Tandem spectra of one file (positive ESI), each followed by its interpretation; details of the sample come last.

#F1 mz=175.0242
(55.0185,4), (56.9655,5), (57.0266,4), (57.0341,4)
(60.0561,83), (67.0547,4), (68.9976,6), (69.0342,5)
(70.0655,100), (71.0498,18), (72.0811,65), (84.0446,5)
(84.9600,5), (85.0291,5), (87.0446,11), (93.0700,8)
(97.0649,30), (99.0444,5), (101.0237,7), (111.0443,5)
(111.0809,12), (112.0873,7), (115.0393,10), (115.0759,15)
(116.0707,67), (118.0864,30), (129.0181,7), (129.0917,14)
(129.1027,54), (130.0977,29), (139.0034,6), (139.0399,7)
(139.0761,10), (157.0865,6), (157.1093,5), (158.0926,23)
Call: Fragments with one fitting formula: 115.0393 C5H7O3+, 101.0237 C4H5O3+, 99.0444 C5H7O2+, 87.0446 C4H7O2+. Retention time: 0.3 min.

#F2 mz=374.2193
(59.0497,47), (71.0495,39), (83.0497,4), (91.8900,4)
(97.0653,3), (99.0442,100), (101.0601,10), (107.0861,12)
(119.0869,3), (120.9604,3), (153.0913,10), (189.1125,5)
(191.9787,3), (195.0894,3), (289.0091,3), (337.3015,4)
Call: Best ion formula, uncertain: C18H32NO7+. This scan alone may not settle the call. Confidence 0.61. Retention time: 3.8 min.
Assigned peaks: 59.0497 C3H7O+; 71.0495 C4H7O+; 99.0442 C5H7O2+; 101.0601 C5H9O2+; 107.0861 C8H11+; 153.0913 C9H13O2+; 189.1125 C9H17O4+

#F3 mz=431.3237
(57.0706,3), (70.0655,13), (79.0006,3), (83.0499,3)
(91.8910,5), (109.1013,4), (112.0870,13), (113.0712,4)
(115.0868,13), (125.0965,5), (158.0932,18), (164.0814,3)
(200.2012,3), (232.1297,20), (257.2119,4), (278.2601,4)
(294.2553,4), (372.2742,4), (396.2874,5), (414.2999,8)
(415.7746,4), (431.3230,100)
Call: Best ion formula, uncertain: C21H43N4O5+. Confidence 0.51. Retention time: 4.1 min.
Assigned peaks: 57.0706 C4H9+; 70.0655 C4H8N+; 83.0499 C5H7O+; 109.1013 C8H13+; 112.0870 C5H10N3+; 113.0712 C5H9N2O+; 115.0868 C5H11N2O+; 125.0965 C8H13O+; 158.0932 C6H12N3O2+; 164.0814 C8H10N3O+; 200.2012 C12H26NO+; 232.1297 C9H18N3O4+; 257.2119 C15H29O3+; 278.2601 C17H32N3+; 372.2742 C20H38NO5+ (loss of CH5N3); 396.2874 C21H38N3O4+ (loss of H2O + NH3); 431.3230 C21H43N4O5+ (precursor)

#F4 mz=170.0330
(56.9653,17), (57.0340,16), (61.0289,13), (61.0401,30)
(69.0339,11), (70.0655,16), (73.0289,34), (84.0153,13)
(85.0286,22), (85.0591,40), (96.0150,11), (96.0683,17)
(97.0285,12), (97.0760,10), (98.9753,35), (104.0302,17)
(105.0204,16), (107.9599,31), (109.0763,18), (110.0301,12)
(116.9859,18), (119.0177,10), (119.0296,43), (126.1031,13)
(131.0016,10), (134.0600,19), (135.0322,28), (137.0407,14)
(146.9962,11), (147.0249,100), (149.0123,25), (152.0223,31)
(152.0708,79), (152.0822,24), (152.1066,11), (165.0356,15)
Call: Precursor loses H2O to 152.0223. Fragments with one fitting formula: 97.0285 C5H5O2+, 61.0289 C2H5O2+. Retention time: 0.2 min.

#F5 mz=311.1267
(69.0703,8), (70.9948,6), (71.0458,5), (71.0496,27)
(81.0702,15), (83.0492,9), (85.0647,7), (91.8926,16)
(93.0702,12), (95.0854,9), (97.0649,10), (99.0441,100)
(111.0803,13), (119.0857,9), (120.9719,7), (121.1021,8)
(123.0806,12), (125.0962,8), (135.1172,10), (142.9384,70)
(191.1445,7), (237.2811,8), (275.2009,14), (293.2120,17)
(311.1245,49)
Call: Fragments with one fitting formula: 135.1172 C10H15+, 125.0962 C8H13O+, 123.0806 C8H11O+, 119.0857 C9H11+, 111.0803 C7H11O+, 99.0441 C5H7O2+, 97.0649 C6H9O+, 95.0854 C7H11+, 93.0702 C7H9+, 85.0647 C5H9O+, 83.0492 C5H7O+, 81.0702 C6H9+, 71.0496 C4H7O+, 69.0703 C5H9+. Retention time: 4.7 min.

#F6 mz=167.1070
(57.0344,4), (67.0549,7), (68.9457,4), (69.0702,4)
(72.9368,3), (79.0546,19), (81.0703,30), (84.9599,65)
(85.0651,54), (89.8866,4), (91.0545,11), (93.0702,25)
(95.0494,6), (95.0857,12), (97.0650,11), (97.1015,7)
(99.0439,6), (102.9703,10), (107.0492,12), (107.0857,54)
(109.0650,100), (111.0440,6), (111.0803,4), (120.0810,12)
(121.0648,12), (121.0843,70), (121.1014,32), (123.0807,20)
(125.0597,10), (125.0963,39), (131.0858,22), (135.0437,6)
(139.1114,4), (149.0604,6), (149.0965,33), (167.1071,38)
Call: Precursor loses H2O to 149.0965, C2H2O to 125.0963, CH2O2 to 121.1014, C2H4O2 to 107.0857. Fragments with one fitting formula: 149.0965 C10H13O+, 125.0963 C8H13O+, 125.0597 C7H9O2+, 123.0807 C8H11O+, 121.1014 C9H13+, 121.0648 C8H9O+, 120.0810 C8H10N+, 111.0440 C6H7O2+, 109.0650 C7H9O+, 107.0857 C8H11+, 107.0492 C7H7O+, 99.0439 C5H7O2+, 97.1015 C7H13+, 97.0650 C6H9O+, 95.0857 C7H11+, 95.0494 C6H7O+, 93.0702 C7H9+, 91.0545 C7H7+, 85.0651 C5H9O+, 81.0703 C6H9+, 79.0546 C6H7+. Retention time: 0.5 min.

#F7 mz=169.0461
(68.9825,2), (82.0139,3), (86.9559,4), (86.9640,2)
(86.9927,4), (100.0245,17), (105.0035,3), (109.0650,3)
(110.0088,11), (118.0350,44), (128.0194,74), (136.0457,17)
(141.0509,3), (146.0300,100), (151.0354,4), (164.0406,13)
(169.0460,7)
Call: Reads as magnesium adduct ion (MgC5H9N2O3+). Confidence 0.91. Retention time: 0.2 min.

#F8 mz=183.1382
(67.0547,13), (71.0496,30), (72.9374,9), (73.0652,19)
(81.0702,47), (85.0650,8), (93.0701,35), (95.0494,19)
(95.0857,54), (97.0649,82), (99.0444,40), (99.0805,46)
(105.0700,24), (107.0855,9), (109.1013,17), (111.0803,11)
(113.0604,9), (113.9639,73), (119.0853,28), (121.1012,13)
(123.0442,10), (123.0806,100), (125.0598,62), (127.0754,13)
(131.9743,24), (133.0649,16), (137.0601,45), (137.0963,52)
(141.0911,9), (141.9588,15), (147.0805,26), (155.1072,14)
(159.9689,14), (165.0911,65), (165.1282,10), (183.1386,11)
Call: Ion C11H19O2+, likely [M+H]+ of C11H18O2; structure open. Confidence 0.73. Retention time: 2.2 min.
Assigned peaks: 67.0547 C5H7+; 71.0496 C4H7O+; 73.0652 C4H9O+; 81.0702 C6H9+; 85.0650 C5H9O+ (loss of C6H10O); 93.0701 C7H9+ (loss of C4H10O2); 95.0494 C6H7O+ (loss of C5H12O); 95.0857 C7H11+ (loss of C4H8O2); 97.0649 C6H9O+ (loss of C5H10O); 99.0444 C5H7O2+ (loss of C6H12); 99.0805 C6H11O+ (loss of C5H8O); 105.0700 C8H9+ (loss of C3H10O2); 107.0855 C8H11+ (loss of C3H8O2); 109.1013 C8H13+ (loss of C3H6O2); 111.0803 C7H11O+ (loss of C4H8O); 113.0604 C6H9O2+ (loss of C5H10); 119.0853 C9H11+ (loss of C2H8O2); 121.1012 C9H13+ (loss of C2H6O2); 123.0806 C8H11O+ (loss of C3H8O); 125.0598 C7H9O2+ (loss of C4H10); 127.0754 C7H11O2+ (loss of C4H8); 137.0963 C9H13O+ (loss of C2H6O); 141.0911 C8H13O2+ (loss of C3H6); 155.1072 C9H15O2+ (loss of C2H4); 165.1282 C11H17O+ (loss of H2O); 183.1386 C11H19O2+ (precursor)

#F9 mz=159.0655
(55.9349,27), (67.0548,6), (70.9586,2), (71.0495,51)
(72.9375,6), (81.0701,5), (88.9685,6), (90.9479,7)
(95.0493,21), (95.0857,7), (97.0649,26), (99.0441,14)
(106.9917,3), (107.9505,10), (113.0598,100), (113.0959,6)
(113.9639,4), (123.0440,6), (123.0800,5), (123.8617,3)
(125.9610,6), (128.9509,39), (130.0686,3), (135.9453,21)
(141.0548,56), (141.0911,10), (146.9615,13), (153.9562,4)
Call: Ion C7H11O4+, likely [M+H]+ of C7H10O4; structure open. Confidence 0.90. Retention time: 0.7 min.
Assigned peaks: 67.0548 C5H7+ (loss of C2H4O4); 71.0495 C4H7O+ (loss of C3H4O3); 81.0701 C6H9+ (loss of CH2O4); 95.0493 C6H7O+ (loss of CH2O2 + H2O); 97.0649 C6H9O+ (loss of CH2O3); 99.0441 C5H7O2+ (loss of C2H4O2); 113.0598 C6H9O2+ (loss of CH2O2); 123.0440 C7H7O2+ (loss of 2 H2O); 141.0548 C7H9O3+ (loss of H2O)

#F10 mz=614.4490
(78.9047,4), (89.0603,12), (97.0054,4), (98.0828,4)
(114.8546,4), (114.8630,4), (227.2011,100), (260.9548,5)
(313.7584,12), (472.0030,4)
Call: Best ion formula, uncertain: C30H64NO11+. Confidence 0.59. Retention time: 5.6 min.
Assigned peaks: 89.0603 C4H9O2+; 227.2011 C14H27O2+
Structure candidates for C30H60O11 [M+NH4]+, most likely first: 0.46 CCCCCCCCCCCC(=O)OCCOCCOCCOCCOCCOCCOCCOCCOCCO; 0.54 not listed

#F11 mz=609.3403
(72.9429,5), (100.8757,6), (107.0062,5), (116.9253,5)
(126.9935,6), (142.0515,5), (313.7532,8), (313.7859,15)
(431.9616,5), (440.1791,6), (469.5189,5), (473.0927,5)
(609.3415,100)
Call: Composition C34H50NaO8+; not identified further. Another ion of the same compound would help confirm this. Retention time: 6.0 min.

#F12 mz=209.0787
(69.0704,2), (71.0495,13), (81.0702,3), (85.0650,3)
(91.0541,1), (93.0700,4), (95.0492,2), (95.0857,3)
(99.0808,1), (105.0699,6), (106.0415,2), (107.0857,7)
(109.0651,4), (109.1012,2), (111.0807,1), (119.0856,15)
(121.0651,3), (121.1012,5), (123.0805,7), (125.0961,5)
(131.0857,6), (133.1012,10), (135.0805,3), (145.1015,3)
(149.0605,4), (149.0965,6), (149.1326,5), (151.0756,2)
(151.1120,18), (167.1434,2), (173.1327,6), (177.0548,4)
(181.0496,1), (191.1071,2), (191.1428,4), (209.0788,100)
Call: Ion C9H14NaO4+, likely [M+Na]+ of C9H14O4; structure open. Another ion of the same compound would help confirm this. Confidence 0.84. Retention time: 2.3 min.
Assigned peaks: 69.0704 C5H9+; 71.0495 C4H7O+; 81.0702 C6H9+; 85.0650 C5H9O+; 91.0541 C7H7+; 93.0700 C7H9+; 95.0492 C6H7O+; 95.0857 C7H11+; 99.0808 C6H11O+; 105.0699 C8H9+; 107.0857 C8H11+; 109.0651 C7H9O+; 111.0807 C7H11O+ (loss of C2H3NaO3); 121.0651 C8H9O+ (loss of CH5NaO3); 123.0805 C8H11O+ (loss of CH3NaO3); 125.0961 C8H13O+ (loss of CHNaO3); 135.0805 C9H11O+ (loss of H3NaO3); 149.0605 C9H9O2+ (loss of H5NaO2); 151.0756 C9H11O2+ (loss of H3NaO2); 209.0788 C9H14NaO4+ (precursor)

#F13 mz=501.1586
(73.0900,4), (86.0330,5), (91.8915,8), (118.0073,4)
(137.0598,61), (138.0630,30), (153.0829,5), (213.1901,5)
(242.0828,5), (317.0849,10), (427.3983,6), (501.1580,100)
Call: Tentatively Kelampayoside A, COc1cc(OC2OC(COC3OCC(O)(CO)C3O)C(O)C(O)C2O)cc(OC)c1OC or a related isomer (C20H30O13, [M+Na]+). This scan alone may not settle the call. Confidence 0.58. Retention time: 2.0 min.
Assigned peaks: 137.0598 C8H9O2+; 317.0849 C11H18NaO9+; 501.1580 C20H30NaO13+ (precursor)
Structure candidates for C20H30O13 [M+Na]+, most likely first: 0.09 Kelampayoside A, COc1cc(OC2OC(COC3OCC(O)(CO)C3O)C(O)C(O)C2O)cc(OC)c1OC; 0.05 COc1cc(OC2OC(COC3OCC(O)C(O)C3O)C(O)C(O)C2O)cc(OC)c1OC; 0.86 not listed

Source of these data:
Species: Homo sapiens
Acquired on: Q Exactive
Material: skin swab
Dataset: Pharm vs Control Skin study
